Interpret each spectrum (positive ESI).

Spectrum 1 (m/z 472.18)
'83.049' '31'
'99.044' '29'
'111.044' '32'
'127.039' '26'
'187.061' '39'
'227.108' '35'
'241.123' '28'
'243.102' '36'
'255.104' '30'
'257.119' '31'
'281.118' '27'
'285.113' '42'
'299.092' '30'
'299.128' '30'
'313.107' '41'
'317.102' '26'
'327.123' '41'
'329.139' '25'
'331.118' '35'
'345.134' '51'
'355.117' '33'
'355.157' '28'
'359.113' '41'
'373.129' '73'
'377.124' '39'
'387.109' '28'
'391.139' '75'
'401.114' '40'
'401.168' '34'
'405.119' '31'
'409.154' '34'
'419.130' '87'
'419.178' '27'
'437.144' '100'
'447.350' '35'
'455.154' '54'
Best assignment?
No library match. Formula: undetermined. Small ions: 127.039 C6H7O3+, 111.044 C6H7O2+, 99.044 C5H7O2+, 83.049 C5H7O+. Elutes at 4.2 min.

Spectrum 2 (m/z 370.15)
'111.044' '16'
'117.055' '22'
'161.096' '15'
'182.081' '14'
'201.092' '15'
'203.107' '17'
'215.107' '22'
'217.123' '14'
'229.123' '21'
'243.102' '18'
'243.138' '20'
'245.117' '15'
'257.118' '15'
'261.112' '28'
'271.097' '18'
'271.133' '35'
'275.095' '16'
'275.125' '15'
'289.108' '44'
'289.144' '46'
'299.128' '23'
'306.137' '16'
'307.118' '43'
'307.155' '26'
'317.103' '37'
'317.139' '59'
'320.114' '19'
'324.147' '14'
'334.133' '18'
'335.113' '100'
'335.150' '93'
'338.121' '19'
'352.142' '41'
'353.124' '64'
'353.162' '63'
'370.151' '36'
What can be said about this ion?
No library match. Formula: undetermined. Small ions: 117.055 C5H9O3+, 111.044 C6H7O2+. Elutes at 4.2 min.

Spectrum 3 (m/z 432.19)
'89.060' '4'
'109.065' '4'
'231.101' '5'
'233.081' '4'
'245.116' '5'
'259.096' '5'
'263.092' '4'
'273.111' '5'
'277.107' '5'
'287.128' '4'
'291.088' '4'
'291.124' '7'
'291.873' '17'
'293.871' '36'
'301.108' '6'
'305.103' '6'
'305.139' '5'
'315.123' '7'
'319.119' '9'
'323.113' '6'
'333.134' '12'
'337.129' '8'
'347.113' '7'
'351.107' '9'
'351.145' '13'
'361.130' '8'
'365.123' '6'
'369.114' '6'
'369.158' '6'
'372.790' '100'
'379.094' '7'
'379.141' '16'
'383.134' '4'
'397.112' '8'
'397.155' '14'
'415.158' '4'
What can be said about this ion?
Reads as metal adduct ion. Confidence 0.69. Elutes at 4.2 min.

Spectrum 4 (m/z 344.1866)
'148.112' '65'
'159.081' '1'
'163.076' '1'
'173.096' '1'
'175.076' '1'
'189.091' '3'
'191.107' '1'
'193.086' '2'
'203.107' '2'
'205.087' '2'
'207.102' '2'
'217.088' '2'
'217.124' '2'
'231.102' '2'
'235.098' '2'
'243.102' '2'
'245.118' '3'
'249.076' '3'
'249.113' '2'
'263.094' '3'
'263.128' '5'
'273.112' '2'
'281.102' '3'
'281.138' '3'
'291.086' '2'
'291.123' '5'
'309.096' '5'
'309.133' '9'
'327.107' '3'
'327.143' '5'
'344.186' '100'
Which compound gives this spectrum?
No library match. Formula: undetermined. Small ions: 148.112 C10H14N+. Elutes at 4.2 min.

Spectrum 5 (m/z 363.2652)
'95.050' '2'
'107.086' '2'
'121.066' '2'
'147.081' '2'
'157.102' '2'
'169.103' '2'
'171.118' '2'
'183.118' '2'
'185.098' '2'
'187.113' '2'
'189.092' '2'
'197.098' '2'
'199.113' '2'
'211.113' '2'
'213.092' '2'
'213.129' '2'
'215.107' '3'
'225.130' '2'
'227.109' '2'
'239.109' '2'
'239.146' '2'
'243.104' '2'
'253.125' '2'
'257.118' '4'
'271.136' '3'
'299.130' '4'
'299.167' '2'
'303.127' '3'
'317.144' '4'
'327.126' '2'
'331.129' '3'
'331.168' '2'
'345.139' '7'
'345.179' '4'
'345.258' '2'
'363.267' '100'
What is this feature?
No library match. Formula: undetermined. Small ions: 171.118 C13H15+, 121.066 C8H9O+, 107.086 C8H11+, 95.050 C6H7O+. Elutes at 4.2 min.

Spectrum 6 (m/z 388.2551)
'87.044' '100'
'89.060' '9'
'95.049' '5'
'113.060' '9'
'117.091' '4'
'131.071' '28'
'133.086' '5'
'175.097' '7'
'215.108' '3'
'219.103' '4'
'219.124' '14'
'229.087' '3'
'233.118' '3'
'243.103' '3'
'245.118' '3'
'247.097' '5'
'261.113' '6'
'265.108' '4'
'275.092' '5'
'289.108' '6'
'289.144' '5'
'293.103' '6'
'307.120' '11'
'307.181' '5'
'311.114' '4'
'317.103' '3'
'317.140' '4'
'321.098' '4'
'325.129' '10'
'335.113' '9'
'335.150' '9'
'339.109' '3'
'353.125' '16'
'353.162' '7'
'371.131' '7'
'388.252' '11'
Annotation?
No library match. Formula: undetermined. Small ions: 131.071 C6H11O3+, 113.060 C6H9O2+, 89.060 C4H9O2+, 87.044 C4H7O2+. Elutes at 4.3 min.

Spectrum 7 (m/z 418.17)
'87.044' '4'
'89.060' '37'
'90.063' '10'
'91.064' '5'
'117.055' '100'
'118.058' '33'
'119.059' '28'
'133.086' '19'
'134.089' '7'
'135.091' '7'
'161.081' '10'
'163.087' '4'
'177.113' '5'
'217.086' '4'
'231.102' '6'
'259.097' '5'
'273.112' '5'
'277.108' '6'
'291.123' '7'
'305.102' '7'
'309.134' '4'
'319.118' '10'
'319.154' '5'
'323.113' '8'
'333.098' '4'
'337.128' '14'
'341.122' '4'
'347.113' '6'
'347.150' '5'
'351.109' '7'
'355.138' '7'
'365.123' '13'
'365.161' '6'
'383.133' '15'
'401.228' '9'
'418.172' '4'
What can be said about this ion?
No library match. Formula: undetermined. Small ions: 161.081 C7H13O4+, 133.086 C6H13O3+, 117.055 C5H9O3+, 89.060 C4H9O2+. Elutes at 4.3 min.

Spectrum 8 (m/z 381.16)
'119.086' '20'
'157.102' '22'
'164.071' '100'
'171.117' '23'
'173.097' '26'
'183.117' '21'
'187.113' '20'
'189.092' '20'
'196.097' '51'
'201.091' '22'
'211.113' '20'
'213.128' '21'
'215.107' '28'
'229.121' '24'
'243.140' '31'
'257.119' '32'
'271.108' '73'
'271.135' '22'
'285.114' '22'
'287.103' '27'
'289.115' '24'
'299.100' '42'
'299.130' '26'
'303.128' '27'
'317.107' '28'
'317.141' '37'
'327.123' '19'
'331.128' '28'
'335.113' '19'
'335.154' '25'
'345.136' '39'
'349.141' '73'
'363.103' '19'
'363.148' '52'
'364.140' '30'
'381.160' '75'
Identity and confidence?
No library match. Formula: undetermined. Small ions: 171.117 C13H15+, 157.102 C12H13+, 119.086 C9H11+. Elutes at 4.4 min.

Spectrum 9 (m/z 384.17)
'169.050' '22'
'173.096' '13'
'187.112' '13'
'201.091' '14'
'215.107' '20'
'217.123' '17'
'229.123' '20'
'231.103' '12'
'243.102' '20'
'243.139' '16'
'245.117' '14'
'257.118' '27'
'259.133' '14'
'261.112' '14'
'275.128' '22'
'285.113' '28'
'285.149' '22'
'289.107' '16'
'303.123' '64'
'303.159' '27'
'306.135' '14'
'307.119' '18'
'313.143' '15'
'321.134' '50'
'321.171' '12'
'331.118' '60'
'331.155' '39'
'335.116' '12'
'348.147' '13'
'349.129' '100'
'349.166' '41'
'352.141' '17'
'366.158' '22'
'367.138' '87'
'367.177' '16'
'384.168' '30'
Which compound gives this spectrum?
Reads as metal adduct ion. Confidence 0.78. Elutes at 4.4 min.

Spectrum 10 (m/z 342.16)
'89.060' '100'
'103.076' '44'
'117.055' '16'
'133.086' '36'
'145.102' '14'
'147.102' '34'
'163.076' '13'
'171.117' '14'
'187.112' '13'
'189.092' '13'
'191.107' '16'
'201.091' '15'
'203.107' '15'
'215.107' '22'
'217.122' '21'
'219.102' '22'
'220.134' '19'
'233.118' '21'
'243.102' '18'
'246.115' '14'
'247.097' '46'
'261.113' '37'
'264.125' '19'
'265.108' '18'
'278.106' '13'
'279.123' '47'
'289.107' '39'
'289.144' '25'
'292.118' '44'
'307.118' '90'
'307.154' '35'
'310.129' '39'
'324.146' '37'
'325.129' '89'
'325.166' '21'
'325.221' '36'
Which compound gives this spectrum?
Reads as calcium adduct ion (CaC15H28NO5+). Confidence 0.55. Elutes at 4.4 min.

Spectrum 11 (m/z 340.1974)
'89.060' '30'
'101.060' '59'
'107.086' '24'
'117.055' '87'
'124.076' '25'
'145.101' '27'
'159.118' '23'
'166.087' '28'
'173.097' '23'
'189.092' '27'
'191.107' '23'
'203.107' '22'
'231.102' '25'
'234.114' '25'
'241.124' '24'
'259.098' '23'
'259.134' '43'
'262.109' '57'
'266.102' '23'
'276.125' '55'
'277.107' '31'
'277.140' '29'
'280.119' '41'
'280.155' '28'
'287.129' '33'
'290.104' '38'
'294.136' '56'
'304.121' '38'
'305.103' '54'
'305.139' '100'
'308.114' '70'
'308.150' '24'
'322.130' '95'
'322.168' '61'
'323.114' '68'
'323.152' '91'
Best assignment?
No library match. Formula: undetermined. Small ions: 124.076 C7H10NO+, 117.055 C5H9O3+, 107.086 C8H11+, 101.060 C5H9O2+, 89.060 C4H9O2+. Elutes at 4.5 min.

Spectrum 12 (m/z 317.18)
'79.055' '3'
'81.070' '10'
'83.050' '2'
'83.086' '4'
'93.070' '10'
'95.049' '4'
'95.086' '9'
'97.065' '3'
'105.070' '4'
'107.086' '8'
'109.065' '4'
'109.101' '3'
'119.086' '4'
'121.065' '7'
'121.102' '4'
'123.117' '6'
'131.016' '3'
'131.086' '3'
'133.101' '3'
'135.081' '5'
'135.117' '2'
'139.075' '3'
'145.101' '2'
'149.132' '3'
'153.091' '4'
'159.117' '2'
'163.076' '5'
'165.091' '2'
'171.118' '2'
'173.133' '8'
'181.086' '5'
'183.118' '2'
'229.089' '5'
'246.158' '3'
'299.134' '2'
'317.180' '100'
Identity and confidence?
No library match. Formula: undetermined. Small ions: 173.133 C13H17+, 171.118 C13H15+, 159.117 C12H15+, 149.132 C11H17+, 145.101 C11H13+, 133.101 C10H13+, 123.117 C9H15+, 121.102 C9H13+, 119.086 C9H11+, 109.101 C8H13+, 109.065 C7H9O+, 107.086 C8H11+, 105.070 C8H9+, 97.065 C6H9O+, 95.086 C7H11+, 95.049 C6H7O+, 93.070 C7H9+, 83.086 C6H11+, 83.050 C5H7O+, 81.070 C6H9+, 79.055 C6H7+. Elutes at 4.5 min.

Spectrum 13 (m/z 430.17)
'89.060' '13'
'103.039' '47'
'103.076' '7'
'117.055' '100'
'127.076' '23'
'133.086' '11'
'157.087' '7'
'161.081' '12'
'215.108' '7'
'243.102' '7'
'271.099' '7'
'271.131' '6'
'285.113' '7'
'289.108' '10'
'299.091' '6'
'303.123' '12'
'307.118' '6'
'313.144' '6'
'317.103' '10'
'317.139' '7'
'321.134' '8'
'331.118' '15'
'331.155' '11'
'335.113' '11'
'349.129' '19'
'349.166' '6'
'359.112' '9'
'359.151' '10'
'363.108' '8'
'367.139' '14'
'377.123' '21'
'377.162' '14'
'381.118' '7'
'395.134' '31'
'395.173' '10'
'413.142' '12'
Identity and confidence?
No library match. Formula: undetermined. Small ions: 161.081 C7H13O4+, 157.087 C8H13O3+, 133.086 C6H13O3+, 127.076 C7H11O2+, 117.055 C5H9O3+, 103.076 C5H11O2+, 103.039 C4H7O3+, 89.060 C4H9O2+. Elutes at 4.5 min.

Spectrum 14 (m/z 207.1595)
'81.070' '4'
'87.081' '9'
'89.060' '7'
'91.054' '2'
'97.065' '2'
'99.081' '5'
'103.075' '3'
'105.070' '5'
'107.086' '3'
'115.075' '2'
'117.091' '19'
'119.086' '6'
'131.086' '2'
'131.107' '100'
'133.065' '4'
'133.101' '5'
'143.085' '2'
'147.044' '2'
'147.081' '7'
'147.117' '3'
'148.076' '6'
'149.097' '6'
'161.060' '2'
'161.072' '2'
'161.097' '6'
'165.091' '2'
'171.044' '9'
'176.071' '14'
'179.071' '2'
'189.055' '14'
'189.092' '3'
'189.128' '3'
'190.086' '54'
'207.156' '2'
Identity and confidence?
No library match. Formula: undetermined. Small ions: 131.107 C7H15O2+, 117.091 C6H13O2+, 89.060 C4H9O2+, 87.081 C5H11O+. Elutes at 4.5 min.

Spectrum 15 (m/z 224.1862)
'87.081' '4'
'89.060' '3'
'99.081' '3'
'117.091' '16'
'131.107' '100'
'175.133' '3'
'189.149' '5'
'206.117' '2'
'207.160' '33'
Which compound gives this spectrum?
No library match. Formula: undetermined. Elutes at 4.5 min.

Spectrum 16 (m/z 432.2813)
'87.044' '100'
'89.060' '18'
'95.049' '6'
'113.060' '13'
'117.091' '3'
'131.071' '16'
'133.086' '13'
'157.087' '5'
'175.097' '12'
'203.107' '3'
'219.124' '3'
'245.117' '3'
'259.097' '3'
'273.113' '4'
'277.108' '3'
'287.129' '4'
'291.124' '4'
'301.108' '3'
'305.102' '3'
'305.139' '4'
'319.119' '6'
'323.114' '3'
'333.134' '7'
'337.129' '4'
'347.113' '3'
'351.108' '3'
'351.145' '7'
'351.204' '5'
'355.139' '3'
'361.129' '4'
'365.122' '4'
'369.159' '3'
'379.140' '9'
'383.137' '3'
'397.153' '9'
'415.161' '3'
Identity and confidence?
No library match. Formula: undetermined. Small ions: 133.086 C6H13O3+, 131.071 C6H11O3+, 113.060 C6H9O2+, 95.049 C6H7O+, 89.060 C4H9O2+, 87.044 C4H7O2+. Elutes at 4.5 min.

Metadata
Source given for the study: environmental samples
MS platform: Q Exactive
Study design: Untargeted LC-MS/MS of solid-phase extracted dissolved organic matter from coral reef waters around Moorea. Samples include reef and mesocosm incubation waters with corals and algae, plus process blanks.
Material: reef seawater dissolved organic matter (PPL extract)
Setting: coral reef, Moorea
Extract: solid-phase extraction (PPL)
Project: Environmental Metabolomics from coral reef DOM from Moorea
